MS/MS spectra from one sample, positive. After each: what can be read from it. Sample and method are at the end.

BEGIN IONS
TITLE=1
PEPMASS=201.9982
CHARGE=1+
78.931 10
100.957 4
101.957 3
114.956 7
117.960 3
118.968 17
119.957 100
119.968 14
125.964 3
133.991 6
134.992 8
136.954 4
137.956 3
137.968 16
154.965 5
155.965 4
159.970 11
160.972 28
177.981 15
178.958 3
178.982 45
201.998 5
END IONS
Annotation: Reads as inorganic or metal-containing ion. Retention time: 14.1 min.

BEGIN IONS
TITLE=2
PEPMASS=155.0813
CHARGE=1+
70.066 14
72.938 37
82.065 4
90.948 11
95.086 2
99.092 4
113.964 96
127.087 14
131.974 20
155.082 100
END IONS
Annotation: Mass differences fit CO to 127.087. Assigned ions: 127.087 C6H11N2O+, 82.065 C5H8N+, 70.066 C4H8N+. Ion formula C7H11N2O2+; adduct and structure open. Much of the strong signal is not assigned to this ion. Retention time: 1.0 min.

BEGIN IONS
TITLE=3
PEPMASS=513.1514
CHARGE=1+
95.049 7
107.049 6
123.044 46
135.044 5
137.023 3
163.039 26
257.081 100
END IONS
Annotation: The ion at 257.081 would be the monomer if this is a proton-bound dimer. Candidate ion formulas, none certain: C28H26NaO8+ (score 0.33, explains 88%); C26H29N2O5S2+ (score 0.13, explains 91%). Retention time: 6.8 min.

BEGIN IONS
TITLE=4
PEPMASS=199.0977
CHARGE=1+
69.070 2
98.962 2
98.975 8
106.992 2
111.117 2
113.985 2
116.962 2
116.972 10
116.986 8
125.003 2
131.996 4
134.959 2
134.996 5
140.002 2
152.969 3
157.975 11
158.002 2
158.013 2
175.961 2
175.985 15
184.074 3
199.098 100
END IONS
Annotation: Not annotated. Retention time: 2.3 min.

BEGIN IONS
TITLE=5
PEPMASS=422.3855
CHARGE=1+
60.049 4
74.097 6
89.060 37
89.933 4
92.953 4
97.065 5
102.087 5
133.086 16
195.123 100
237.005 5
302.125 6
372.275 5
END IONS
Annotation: Fragment formulas: 195.123 C8H19O5+, 97.065 C6H9O+. C23H52NO5+; most likely C23H48O5 as [M+NH4]+. No structure assigned. Retention time: 11.6 min.
Candidates for C23H48O5 [M+NH4]+, with the chance of each: 2-[2-[2-(2-pentadecoxyethoxy)ethoxy]ethoxy]ethanol, CCCCCCCCCCCCCCCOCCOCCOCCOCCO, p=0.48; something else, p=0.52

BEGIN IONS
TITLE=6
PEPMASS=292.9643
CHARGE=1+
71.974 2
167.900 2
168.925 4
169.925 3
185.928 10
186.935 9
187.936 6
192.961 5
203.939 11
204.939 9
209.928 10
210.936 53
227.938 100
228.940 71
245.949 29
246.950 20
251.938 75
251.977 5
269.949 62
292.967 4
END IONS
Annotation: Reads as inorganic or metal-containing ion. Retention time: 14.9 min.

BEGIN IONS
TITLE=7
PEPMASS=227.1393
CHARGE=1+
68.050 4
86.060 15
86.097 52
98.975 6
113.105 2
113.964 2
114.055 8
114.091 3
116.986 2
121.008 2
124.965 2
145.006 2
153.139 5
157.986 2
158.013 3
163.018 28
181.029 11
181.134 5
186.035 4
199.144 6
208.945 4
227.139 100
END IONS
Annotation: Mass differences fit CO to 199.144, CH2O2 to 181.134. Main product ions: 114.055 C5H8NO2+, 86.097 C5H12N+, 86.060 C4H8NO+. [M+H]+ of C11H18N2O3; a weak lead is cyclo(L-Leu-L-4-Hyp), CC(C)CC1NC(=O)C2CC(O)CN2C1=O or something close to it. Likely class: Carboxylic acids and derivatives. Retention time: 2.7 min.
Candidates for C11H18N2O3 [M+H]+, with the chance of each: cyclo(L-Leu-L-4-Hyp), CC(C)CC1NC(=O)C2CC(O)CN2C1=O, p=0.16; CC(C)CC1NC(=O)C2C(O)CCN2C1=O, p=0.16; CCC(C)C1NC(=O)C2CC(O)CN2C1=O, p=0.06; CC(C)CC1N=C(O)C2CCC(O)N2C1=O, p=0.05; something else, p=0.57

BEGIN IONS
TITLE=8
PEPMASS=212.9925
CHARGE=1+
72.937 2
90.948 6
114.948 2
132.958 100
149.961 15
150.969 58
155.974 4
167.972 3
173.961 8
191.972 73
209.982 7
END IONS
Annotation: Reads as inorganic or metal-containing ion. Retention time: 6.4 min.

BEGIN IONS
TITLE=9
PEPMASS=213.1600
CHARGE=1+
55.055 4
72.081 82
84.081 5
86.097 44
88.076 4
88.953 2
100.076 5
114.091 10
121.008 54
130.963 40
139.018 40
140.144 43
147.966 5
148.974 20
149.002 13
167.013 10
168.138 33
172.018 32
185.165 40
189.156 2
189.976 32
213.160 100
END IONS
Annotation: Mass differences fit CO to 185.165, CH3NO to 168.138. Main product ions: 185.165 C10H21N2O+, 140.144 C9H18N+, 86.097 C5H12N+, 72.081 C4H10N+. Tentative composition C11H21N2O2+. Likely class: Carboxylic acids and derivatives. Retention time: 5.2 min.

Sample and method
Sample origin: Parabacteroides distasonis
Acquired on: Q Exactive
Setting: anaerobic
Medium: PBS 1x enriched with chemical compounds
Extract: methanol-water 4:1
Material: bacterial culture
Method: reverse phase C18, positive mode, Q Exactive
Time: 120 h
Data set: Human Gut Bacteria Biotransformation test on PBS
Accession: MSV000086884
